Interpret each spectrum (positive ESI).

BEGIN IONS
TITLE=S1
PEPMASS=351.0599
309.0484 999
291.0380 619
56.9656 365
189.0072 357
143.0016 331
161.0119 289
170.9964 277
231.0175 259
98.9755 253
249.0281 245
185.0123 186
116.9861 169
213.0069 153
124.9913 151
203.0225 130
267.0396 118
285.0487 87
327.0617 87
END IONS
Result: Likely metal adduct ion. Estimated probability 0.60. Energy setting: 27.5.

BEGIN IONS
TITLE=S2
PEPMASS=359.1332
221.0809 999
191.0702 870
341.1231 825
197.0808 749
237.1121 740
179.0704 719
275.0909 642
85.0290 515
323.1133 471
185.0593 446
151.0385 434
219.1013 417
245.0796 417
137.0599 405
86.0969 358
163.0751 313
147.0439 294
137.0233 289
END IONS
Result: Mass differences fit H2O to 341.1231, 2 H2O to 323.1133, C6H10O5 to 197.0808, C6H12O6 to 179.0704. By mass alone: 86.0969 C5H12N+, 85.0290 C4H5O2+. Energy setting: 27.5.

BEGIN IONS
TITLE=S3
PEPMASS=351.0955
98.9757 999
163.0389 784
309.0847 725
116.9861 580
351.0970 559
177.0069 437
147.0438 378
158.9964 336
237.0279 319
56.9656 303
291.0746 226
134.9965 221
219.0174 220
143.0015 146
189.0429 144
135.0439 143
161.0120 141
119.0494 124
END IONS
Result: Reads as calcium adduct ion (CaC12H23O9+). Estimated probability 0.72. Energy setting: 27.5.

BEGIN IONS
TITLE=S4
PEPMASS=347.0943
185.0420 999 C6H10NaO5+
347.0965 500 precursor
184.0579 58
85.0288 40 C4H5O2+
END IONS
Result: Tentative composition C12H20NaO10+. Estimated probability 0.76. Energy setting: 27.5.

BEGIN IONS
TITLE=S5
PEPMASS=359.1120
303.0495 999 C15H11O7+
359.1120 188 precursor
288.0261 187 C14H8O7+•
257.0441 135 C14H9O5+
229.0494 64 C13H9O4+
304.0529 53
275.0548 43 C14H11O6+
END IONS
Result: Tentatively COc1c(CC=C(C)C)c(O)c2c(=O)c3c(O)cc(O)cc3oc2c1O or a related isomer (C19H18O7, [M+H]+). Estimated probability 0.51. Energy setting: 27.5.

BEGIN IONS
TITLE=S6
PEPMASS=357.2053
179.0336 999 C9H7O4+
235.0961 954 C13H15O4+
357.2054 886 precursor
197.0442 122
55.0186 85 C3H3O+
123.1169 55 C9H15+
169.0494 51 C8H9O4+
165.0545 50 C9H9O3+
236.0995 32
END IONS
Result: Ion C22H29O4+, likely [M+H]+ of C22H28O4; structure open. Estimated probability 0.75. Energy setting: 27.5.

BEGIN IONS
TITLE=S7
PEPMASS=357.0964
357.0963 999 precursor
287.0544 155 C15H11O6+
324.0613 153
165.0547 135 C9H9O3+
299.0546 127 C16H11O6+
235.0965 114
285.0777 114
283.0613 110 C16H11O5+
81.0705 108 C6H9+
67.0549 103 C5H7+
69.0342 102 C4H5O+
237.1114 98
93.0703 96 C7H9+
287.1627 96
329.1020 94 C18H17O6+
121.1013 90
105.0701 86 C8H9+
133.1008 83
END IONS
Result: Tentative composition C19H17O7+. Estimated probability 0.80. Energy setting: 27.5.

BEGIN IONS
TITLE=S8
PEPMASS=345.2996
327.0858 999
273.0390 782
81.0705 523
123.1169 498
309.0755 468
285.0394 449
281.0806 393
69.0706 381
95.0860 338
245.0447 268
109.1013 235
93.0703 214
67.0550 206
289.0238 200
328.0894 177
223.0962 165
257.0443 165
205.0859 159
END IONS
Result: Tentative composition C20H41O4+. Energy setting: 27.5.

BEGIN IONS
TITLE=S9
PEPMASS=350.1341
191.0812 999 C10H11N2O2+
350.1341 709 precursor
307.1283 525 C15H19N2O5+
147.0914 219 C9H11N2+
145.0759 138 C9H9N2+
216.0765 103 C11H10N3O2+
159.0915 94 C10H11N2+
69.0342 84 C4H5O+
263.1387 76 C14H19N2O3+
289.1178 36
185.1069 32
END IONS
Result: Ion C16H20N3O6+, likely [M+H]+ of C16H19N3O6; structure open. Estimated probability 0.76. Energy setting: 27.5.

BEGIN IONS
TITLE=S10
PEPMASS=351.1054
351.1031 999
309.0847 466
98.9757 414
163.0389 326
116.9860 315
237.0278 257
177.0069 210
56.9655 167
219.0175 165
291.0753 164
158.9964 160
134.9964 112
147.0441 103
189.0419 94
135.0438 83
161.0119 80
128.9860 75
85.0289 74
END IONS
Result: By mass alone: 85.0289 C4H5O2+. Energy setting: 27.5.

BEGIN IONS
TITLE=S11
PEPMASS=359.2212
237.1119 999 C13H17O4+
219.1014 465 C13H15O3+
359.2212 174 precursor
177.0547 103 C10H9O3+
177.0908 91 C11H13O2+
135.1168 69 C10H15+
107.0858 48 C8H11+
123.1169 45 C9H15+
238.1154 42
93.0703 39
204.0780 37
END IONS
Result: Ion C22H31O4+, likely [M+H]+ of C22H30O4; structure open. Estimated probability 0.76. Energy setting: 27.5.

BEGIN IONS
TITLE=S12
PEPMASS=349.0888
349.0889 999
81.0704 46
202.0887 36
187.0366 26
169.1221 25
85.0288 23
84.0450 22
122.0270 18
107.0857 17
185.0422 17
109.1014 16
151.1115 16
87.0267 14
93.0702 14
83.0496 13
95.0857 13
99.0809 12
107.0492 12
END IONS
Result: Mass differences fit C6H10O5 to 187.0366. By mass alone: 109.1014 C8H13+, 107.0857 C8H11+, 107.0492 C7H7O+, 99.0809 C6H11O+, 95.0857 C7H11+, 93.0702 C7H9+, 85.0288 C4H5O2+, 84.0450 C4H6NO+, 83.0496 C5H7O+, 81.0704 C6H9+. Energy setting: 27.5.

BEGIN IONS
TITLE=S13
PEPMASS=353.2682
261.2212 999 C18H29O+
81.0705 862 C6H9+
67.0550 794 C5H7+
95.0860 754 C7H11+
93.0703 751 C7H9+
79.0548 519 C6H7+
107.0859 419 C8H11+
243.2106 350 C18H27+
121.1013 323 C9H13+
91.0547 268 C7H7+
109.1014 264 C8H13+
131.0855 257 C10H11+
135.1169 255 C10H15+
149.1325 219 C11H17+
105.0701 193 C8H9+
173.1324 192 C13H17+
145.1011 177 C11H13+
123.1169 169 C9H15+
END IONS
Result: Tentatively the lipid MG 18:3 (C21H36O4, [M+H]+). Estimated probability 0.57. Energy setting: 27.5.

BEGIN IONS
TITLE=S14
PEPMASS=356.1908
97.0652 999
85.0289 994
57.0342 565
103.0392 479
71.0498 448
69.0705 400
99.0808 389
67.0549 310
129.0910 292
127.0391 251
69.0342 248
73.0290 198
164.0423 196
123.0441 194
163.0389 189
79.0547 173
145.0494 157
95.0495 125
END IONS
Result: By mass alone: 129.0910 C7H13O2+, 127.0391 C6H7O3+, 123.0441 C7H7O2+, 103.0392 C4H7O3+, 99.0808 C6H11O+, 97.0652 C6H9O+, 95.0495 C6H7O+, 85.0289 C4H5O2+, 79.0547 C6H7+, 73.0290 C3H5O2+, 71.0498 C4H7O+, 69.0705 C5H9+, 69.0342 C4H5O+, 67.0549 C5H7+. Energy setting: 27.5.

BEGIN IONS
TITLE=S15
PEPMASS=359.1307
359.1312 999 precursor
197.0783 908 C8H14NaO4+
341.0656 176
137.0233 158 C7H5O3+
208.0969 110
185.0420 106 C6H10NaO5+
231.0285 93
249.0393 87
139.0387 85 C7H7O3+
123.0441 78 C7H7O2+
197.1162 76
121.0285 71 C7H5O2+
191.0697 65 C11H11O3+
299.0539 62
329.0651 56
127.0388 53 C6H7O3+
189.0178 51
275.0549 49
END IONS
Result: Tentative composition C14H24NaO9+. Estimated probability 0.61. Energy setting: 27.5.

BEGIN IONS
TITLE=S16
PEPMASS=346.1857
311.1485 999 C16H23O6+
328.0889 655
310.0771 458
274.0424 444
279.1235 433 C15H19O5+
258.0482 391
93.0702 350 C7H9+
95.0861 292 C7H11+
121.1016 265 C9H13+
282.0842 261
298.0791 232
171.0654 212 C8H11O4+
209.0811 212
235.1333 205 C14H19O3+
111.0443 188 C6H7O2+
71.0498 182 C4H7O+
270.0482 179
139.0388 176 C7H7O3+
END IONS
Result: Tentative composition C16H28NO7+. Estimated probability 0.79. Energy setting: 27.5.

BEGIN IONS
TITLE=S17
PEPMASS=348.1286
136.0617 999
123.0441 644 C7H7O2+
169.0494 435 C8H9O4+
163.0388 414 C9H7O3+
85.0289 343 C4H5O2+
151.0388 200 C8H7O3+
56.9656 134
147.0438 129 C9H7O2+
98.9757 121
97.0288 120 C5H5O2+
237.0274 107
116.9859 95
69.0342 93 C4H5O+
135.0440 90 C8H7O2+
219.0175 73
127.0391 68 C6H7O3+
164.0419 68
177.0068 61
END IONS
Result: The ion is C14H22NO9+. Estimated probability 1.00. Energy setting: 27.5.

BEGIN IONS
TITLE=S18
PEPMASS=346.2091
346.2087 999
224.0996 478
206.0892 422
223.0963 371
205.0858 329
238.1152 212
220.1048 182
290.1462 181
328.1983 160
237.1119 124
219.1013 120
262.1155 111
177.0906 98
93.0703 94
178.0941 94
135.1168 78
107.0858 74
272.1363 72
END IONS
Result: Mass differences fit H2O to 328.1983, C4H8 to 290.1462. By mass alone: 135.1168 C10H15+, 107.0858 C8H11+, 93.0703 C7H9+. Energy setting: 27.5.

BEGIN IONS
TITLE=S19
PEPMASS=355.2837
173.0958 999 C12H13O+
95.0859 683 C7H11+
81.0704 679 C6H9+
67.0549 603 C5H7+
175.1115 538 C12H15O+
107.0857 523 C8H11+
105.0701 487 C8H9+
121.1012 466 C9H13+
263.2365 445 C18H31O+
69.0706 361 C5H9+
109.1014 360 C8H13+
245.2261 351 C18H29+
337.1796 328
163.0751 320 C10H11O2+
135.0803 306 C9H11O+
181.0858 288 C10H13O3+
337.2726 274
93.0702 262 C7H9+
END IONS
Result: Ion C21H39O4+, likely [M+H]+ of C21H38O4; structure open. Estimated probability 1.00. Energy setting: 27.5.

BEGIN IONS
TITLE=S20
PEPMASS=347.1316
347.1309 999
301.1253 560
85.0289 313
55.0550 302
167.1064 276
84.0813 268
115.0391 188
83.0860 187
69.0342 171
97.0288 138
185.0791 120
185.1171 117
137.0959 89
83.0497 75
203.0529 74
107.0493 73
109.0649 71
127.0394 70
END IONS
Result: Mass differences fit C6H10O5 to 185.0791. By mass alone: 127.0394 C6H7O3+, 115.0391 C5H7O3+, 109.0649 C7H9O+, 107.0493 C7H7O+, 97.0288 C5H5O2+, 85.0289 C4H5O2+, 84.0813 C5H10N+, 83.0860 C6H11+, 83.0497 C5H7O+, 69.0342 C4H5O+. Energy setting: 27.5.

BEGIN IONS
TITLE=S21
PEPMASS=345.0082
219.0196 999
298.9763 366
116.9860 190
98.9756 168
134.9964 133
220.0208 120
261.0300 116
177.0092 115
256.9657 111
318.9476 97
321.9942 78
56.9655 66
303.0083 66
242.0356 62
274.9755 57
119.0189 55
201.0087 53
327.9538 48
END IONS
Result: Likely metal adduct ion. Estimated probability 0.54. Energy setting: 27.5.

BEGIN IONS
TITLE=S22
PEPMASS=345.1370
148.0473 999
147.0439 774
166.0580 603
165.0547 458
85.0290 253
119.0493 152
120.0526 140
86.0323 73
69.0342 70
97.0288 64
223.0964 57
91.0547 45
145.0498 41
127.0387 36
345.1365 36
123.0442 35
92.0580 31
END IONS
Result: By mass alone: 97.0288 C5H5O2+, 85.0290 C4H5O2+, 69.0342 C4H5O+. Energy setting: 27.5.

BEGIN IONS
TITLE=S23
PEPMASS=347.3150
81.0705 999 C6H9+
95.0859 819 C7H11+
329.0916 692
69.0706 686 C5H9+
291.0858 641
109.1014 536 C8H13+
149.1324 423 C11H17+
123.1168 402 C9H15+
139.0388 354
83.0860 347 C6H11+
93.0702 334 C7H9+
67.0549 324 C5H7+
287.0446 320
107.0857 300 C8H11+
55.0550 270 C4H7+
293.2830 268 C20H37O+
121.1013 249 C9H13+
57.0706 237 C4H9+
END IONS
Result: Ion C20H43O4+, likely [M+H]+ of C20H42O4; structure open. Estimated probability 0.89. Energy setting: 27.5.

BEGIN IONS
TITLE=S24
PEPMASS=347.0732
185.0420 999 C6H10NaO5+
159.0503 190
347.0723 148 precursor
203.0393 144
85.0289 116 C4H5O2+
119.0191 116
177.0607 90
98.9756 81
201.0605 77
184.0582 68
56.9655 67
97.0287 65 C5H5O2+
245.0498 63
69.0341 54 C4H5O+
161.0294 50
137.0294 46
142.0176 46
116.9863 44
END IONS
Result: Ion C15H16NaO8+, likely [M+Na]+ of C15H16O8; structure open. Estimated probability 0.74. Energy setting: 27.5.

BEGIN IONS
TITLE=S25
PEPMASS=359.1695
197.1170 999 C11H17O3+
179.1064 307 C11H15O2+
135.1167 194 C10H15+
107.0857 181 C8H11+
133.1011 171 C10H13+
85.0289 147 C4H5O2+
341.0648 104
161.0960 99 C11H13O+
208.0969 83
137.0231 66 C7H5O3+
93.0703 63 C7H9+
105.0700 57 C8H9+
127.0389 56 C6H7O3+
231.0284 52
97.0288 49 C5H5O2+
91.0545 43 C7H7+
191.0700 41 C11H11O3+
173.0957 38
END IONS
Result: Tentatively CC1(C)CC(OC2OC(CO)C(O)C(O)C2O)CC2(C)OC(=O)C=C12 or a related isomer (C17H26O8, [M+H]+). Class: Organooxygen compounds. Estimated probability 0.59. Energy setting: 27.5.
Ranked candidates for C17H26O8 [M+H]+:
- CC1(C)CC(OC2OC(CO)C(O)C(O)C2O)CC2(C)OC(=O)C=C12 (59%)
- not listed (41%)

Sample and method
Species named by the depositors: Hypericum longistylum
Acquired on: Q Exactive
Project: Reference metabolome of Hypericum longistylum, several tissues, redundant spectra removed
